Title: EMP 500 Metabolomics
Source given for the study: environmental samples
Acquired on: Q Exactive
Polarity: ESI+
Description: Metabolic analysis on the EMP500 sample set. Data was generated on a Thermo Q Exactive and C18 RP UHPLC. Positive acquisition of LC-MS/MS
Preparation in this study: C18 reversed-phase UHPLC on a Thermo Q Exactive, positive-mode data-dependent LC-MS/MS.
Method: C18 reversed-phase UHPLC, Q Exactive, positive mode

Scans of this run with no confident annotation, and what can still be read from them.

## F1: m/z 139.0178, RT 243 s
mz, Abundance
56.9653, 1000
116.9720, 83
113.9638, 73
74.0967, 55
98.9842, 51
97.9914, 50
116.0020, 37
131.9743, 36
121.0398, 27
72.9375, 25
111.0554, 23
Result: Likely inorganic or metal-containing ion. Confidence 0.80.

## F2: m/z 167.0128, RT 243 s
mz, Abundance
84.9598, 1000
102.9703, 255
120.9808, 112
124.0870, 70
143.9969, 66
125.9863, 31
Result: Likely inorganic or metal-containing ion. Confidence 0.80.

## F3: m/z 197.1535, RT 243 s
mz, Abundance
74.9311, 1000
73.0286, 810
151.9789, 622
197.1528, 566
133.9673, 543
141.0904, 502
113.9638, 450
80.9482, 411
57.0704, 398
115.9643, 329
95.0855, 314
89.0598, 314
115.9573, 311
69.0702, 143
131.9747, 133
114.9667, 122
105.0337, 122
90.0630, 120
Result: C12H21O2+; most likely C12H20O2 as [M+H]+. No structure assigned. Much of the strong signal is not assigned to this ion.
